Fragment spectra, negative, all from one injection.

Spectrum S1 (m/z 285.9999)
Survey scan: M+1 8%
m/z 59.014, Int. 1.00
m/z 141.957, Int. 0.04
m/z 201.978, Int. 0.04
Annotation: Small ions: 59.014 C2H3O2-. Ranked ion formulas (unconfirmed): C6H10ClN3O6P-, score 0.19; C5H10N3O7P2-, score 0.12. RT = 6.0 min Energy setting: 35.

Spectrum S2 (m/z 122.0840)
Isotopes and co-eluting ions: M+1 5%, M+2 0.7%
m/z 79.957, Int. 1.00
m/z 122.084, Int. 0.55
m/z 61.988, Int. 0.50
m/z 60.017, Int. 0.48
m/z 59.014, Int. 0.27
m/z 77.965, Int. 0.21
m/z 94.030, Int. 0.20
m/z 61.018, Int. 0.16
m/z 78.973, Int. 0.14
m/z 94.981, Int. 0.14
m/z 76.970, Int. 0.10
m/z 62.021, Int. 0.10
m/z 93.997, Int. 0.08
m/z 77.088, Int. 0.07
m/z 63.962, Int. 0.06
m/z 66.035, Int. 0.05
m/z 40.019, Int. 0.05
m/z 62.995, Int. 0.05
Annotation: Small ions: 66.035 C4H4N-. RT = 6.0 min Energy setting: 35.

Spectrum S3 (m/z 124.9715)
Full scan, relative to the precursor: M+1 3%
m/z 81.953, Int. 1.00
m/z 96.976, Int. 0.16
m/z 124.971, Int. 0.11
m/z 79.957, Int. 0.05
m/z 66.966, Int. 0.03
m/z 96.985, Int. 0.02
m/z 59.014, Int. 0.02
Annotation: Reads as inorganic or metal-containing ion. Confidence 0.80. RT = 6.0 min Energy setting: 35.

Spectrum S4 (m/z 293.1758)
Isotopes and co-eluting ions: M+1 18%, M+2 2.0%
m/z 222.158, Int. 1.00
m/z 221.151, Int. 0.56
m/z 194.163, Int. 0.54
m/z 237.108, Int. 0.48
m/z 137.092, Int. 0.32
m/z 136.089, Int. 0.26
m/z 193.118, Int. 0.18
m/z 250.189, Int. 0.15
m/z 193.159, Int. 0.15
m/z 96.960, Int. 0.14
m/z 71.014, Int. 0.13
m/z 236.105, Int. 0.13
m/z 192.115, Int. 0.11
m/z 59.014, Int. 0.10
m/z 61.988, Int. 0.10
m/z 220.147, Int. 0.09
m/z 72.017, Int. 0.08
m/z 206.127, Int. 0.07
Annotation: Tentative composition C17H25O4-. Some main peaks are unassigned, so the spectrum may be mixed. RT = 6.0 min Energy setting: 35.

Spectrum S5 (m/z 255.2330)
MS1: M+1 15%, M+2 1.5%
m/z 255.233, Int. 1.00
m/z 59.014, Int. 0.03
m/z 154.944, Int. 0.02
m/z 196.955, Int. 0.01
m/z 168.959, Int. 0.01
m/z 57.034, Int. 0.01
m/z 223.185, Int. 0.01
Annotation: The ion is C16H31O2-. A better scan would help confirm this. RT = 6.0 min Energy setting: 35.

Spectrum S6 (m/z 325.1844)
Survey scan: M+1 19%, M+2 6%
m/z 183.012, Int. 1.00 C8H7O3S-
m/z 325.184, Int. 0.96 precursor
m/z 197.027, Int. 0.36 C9H9O3S-
m/z 184.020, Int. 0.18 C8H8O3S-•
m/z 59.014, Int. 0.16 C2H3O2-
m/z 198.035, Int. 0.15 C9H10O3S-•
m/z 61.988, Int. 0.04
m/z 170.004, Int. 0.04
m/z 79.957, Int. 0.03
Annotation: [M-H]- of C18H30O3S; a weak lead is 4-dodecan-6-ylbenzenesulfonic acid, CCCCCCC(CCCCC)c1ccc(S(=O)(=O)O)cc1 or something close to it. Confidence 0.52. RT = 6.0 min Energy setting: 35.
Ranked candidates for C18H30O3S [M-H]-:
- 4-dodecan-3-ylbenzenesulfonic acid, CCCCCCCCCC(CC)c1ccc(S(=O)(=O)O)cc1: 0.30
- 4-dodecan-2-ylbenzenesulfonic acid, CCCCCCCCCCC(C)c1ccc(S(=O)(=O)O)cc1: 0.09
- 4-dodecan-6-ylbenzenesulfonic acid, CCCCCCC(CCCCC)c1ccc(S(=O)(=O)O)cc1: 0.03
- 4-(4,6,8-trimethylnonan-3-yl)benzenesulfonic acid, CCC(c1ccc(S(=O)(=O)O)cc1)C(C)CC(C)CC(C)C: 0.03
- something else: 0.55

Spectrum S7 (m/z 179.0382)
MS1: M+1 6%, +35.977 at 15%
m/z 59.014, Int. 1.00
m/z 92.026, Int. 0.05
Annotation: Small ions: 59.014 C2H3O2-. Ranked ion formulas (unconfirmed): C6H11O4S-, score 0.71. Top candidate: [M-H]- of C6H12O4S. RT = 6.0 min Energy setting: 35.

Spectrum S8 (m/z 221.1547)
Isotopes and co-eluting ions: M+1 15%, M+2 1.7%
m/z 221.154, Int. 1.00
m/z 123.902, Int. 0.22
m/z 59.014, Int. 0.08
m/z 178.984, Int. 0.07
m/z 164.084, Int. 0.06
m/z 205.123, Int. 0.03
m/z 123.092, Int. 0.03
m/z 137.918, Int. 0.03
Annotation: C14H21O2-; most likely C14H22O2 as [M-H]-. No structure assigned. RT = 6.0 min Energy setting: 35.

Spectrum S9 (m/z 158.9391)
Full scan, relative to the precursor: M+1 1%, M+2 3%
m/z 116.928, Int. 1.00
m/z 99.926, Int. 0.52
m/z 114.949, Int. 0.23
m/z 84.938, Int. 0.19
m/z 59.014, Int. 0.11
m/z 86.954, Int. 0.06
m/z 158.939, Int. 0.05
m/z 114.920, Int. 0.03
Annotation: Reads as inorganic or metal-containing ion. Confidence 0.80. RT = 6.1 min Energy setting: 35.

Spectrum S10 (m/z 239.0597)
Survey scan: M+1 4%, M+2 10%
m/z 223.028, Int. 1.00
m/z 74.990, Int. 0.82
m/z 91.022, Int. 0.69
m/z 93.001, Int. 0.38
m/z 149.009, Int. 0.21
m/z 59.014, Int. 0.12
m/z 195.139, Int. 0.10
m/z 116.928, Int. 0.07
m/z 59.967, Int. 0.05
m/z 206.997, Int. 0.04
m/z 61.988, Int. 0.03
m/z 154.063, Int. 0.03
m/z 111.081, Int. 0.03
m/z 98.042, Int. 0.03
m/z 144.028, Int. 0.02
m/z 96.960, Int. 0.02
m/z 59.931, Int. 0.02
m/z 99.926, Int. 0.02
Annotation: Precursor loses C6H10O4 to 93.001. Ranked ion formulas (unconfirmed): C8H15O6S-, score 0.89. Top candidate: [M-H]- of C8H16O6S. Under C8H15O6S-: fragments: 223.028 C7H11O6S-, 149.009 C4H5O6-, 93.001 C2H5O2S-, 91.022 C3H7OS-, 74.990 C2H3OS-, 59.014 C2H3O2-. RT = 6.1 min Energy setting: 35.

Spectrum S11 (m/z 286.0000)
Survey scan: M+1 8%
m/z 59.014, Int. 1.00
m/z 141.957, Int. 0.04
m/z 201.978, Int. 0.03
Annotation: Small ions: 59.014 C2H3O2-. Ranked ion formulas (unconfirmed): C6H10ClN3O6P-, score 0.14; C5H10N3O7P2-, score 0.10. RT = 6.1 min Energy setting: 35.

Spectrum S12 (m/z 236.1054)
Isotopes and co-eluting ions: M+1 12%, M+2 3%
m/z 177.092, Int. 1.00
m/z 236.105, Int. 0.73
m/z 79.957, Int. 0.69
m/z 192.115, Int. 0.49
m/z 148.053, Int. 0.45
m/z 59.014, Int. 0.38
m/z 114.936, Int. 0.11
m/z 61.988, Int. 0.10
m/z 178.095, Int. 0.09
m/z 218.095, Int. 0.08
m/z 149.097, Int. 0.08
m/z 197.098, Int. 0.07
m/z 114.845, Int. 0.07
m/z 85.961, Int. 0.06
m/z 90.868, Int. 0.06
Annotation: Precursor loses CO2 to 192.115. Small ions: 59.014 C2H3O2-. RT = 6.1 min Energy setting: 35.

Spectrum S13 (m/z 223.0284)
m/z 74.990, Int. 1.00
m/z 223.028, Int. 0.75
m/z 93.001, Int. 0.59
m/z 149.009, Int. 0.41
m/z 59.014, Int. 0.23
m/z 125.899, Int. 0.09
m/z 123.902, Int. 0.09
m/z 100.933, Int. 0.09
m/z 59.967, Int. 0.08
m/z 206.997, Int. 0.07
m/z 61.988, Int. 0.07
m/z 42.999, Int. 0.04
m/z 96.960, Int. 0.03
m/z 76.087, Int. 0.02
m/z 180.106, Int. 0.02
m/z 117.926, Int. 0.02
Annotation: Ranked ion formulas (unconfirmed): C7H11O6S-, score 0.88. Top candidate: [M-H]- of C7H12O6S. Under C7H11O6S-: fragments: 206.997 C6H7O6S-, 149.009 C4H5O6-, 93.001 C2H5O2S-, 74.990 C2H3OS-, 59.014 C2H3O2-. RT = 6.1 min Energy setting: 35.

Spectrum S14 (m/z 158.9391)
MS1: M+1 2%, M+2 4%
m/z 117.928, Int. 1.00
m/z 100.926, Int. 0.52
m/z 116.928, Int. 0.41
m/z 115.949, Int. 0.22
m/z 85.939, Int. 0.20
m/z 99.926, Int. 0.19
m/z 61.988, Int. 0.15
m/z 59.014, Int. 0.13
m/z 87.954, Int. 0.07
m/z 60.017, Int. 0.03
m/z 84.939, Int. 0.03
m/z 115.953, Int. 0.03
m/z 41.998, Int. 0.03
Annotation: Reads as inorganic or metal-containing ion. Confidence 0.80. RT = 6.1 min Energy setting: 35.

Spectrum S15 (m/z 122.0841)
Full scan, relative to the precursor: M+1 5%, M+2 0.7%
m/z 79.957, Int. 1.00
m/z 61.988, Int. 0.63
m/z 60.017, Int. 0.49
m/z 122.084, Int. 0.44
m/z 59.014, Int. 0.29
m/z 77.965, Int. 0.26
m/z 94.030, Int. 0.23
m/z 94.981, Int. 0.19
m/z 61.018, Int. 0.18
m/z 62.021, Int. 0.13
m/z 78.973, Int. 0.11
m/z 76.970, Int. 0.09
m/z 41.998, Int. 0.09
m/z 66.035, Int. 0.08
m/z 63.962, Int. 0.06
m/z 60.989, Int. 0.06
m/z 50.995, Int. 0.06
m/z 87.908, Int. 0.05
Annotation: Small ions: 66.035 C4H4N-. RT = 6.1 min Energy setting: 35.

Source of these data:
Organism or sample type: Homo sapiens
Instrument: Thermo Orbitrap Fusion Lumos Tribrid
Preparation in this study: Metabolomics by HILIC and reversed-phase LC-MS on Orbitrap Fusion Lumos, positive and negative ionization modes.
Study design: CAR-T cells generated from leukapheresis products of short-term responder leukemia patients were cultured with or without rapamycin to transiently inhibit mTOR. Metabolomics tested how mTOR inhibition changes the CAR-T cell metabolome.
Treatment: untreated control
Method: HILIC negative mode
Material: CAR-T cells
Health: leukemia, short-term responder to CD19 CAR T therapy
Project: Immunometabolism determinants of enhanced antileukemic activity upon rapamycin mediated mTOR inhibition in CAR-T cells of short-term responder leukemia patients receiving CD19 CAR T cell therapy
